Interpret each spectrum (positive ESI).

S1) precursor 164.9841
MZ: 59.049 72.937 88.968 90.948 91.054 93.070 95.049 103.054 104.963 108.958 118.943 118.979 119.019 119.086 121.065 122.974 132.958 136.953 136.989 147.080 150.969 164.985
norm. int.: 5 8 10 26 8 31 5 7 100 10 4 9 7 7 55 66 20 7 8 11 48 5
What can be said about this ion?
Probably not a sample metabolite as such: iron adduct ion, FeC3H9O4+. (p = 0.97). RT 10.0 min.

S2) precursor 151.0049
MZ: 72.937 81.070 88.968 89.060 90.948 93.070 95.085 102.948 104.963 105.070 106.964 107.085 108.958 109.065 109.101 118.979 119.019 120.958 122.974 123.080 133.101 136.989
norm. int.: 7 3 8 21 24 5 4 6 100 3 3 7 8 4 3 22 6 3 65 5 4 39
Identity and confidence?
Reads as inorganic or metal-containing ion. (p = 0.80). RT 10.0 min.

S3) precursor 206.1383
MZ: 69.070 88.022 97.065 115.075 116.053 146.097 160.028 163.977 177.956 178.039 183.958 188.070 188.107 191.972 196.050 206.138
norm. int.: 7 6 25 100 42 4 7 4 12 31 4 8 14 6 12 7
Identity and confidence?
Tentative composition C9H20NO4+. (p = 0.78). RT 10.0 min.
Peak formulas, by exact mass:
- m/z 69.070 C5H9+
- m/z 97.065 C6H9O+
- m/z 115.075 C6H11O2+
- m/z 206.138 C9H20NO4+ precursor

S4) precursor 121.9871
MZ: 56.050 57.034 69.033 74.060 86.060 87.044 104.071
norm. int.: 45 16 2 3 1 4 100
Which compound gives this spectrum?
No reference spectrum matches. Formula: undetermined. RT 10.0 min.

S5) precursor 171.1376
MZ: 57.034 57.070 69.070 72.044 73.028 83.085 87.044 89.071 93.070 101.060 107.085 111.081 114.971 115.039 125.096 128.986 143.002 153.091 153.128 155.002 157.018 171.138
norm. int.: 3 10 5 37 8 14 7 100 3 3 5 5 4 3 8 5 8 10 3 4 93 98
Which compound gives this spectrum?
Likely formula C10H18O2 ([M+H]+, ion C10H19O2+). RT 10.0 min.

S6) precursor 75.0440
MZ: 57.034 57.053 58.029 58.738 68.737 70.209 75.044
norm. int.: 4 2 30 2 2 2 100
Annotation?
Likely formula C3H6O2 ([M+H]+, ion C3H7O2+). RT 10.0 min.

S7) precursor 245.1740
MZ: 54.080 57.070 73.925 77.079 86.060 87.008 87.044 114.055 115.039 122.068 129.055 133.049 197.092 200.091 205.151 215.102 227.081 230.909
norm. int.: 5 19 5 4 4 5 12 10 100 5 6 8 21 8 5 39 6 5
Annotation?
Tentative composition C13H25O4+. (p = 0.64). RT 10.1 min.
Peak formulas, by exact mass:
- m/z 57.070 C4H9+
- m/z 87.008 C3H3O3+
- m/z 87.044 C4H7O2+
- m/z 115.039 C5H7O3+
- m/z 129.055 C6H9O3+
- m/z 133.049 C5H9O4+

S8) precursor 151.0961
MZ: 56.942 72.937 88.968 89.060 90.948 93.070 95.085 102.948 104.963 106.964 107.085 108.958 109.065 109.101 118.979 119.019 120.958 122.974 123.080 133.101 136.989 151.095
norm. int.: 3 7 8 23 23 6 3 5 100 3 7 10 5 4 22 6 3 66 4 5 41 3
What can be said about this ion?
Likely formula C6H14O4 ([M+H]+, ion C6H15O4+). Much of the strong signal is not assigned to this ion. RT 10.1 min.

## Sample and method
Acquired on: Q Exactive HF
Preparation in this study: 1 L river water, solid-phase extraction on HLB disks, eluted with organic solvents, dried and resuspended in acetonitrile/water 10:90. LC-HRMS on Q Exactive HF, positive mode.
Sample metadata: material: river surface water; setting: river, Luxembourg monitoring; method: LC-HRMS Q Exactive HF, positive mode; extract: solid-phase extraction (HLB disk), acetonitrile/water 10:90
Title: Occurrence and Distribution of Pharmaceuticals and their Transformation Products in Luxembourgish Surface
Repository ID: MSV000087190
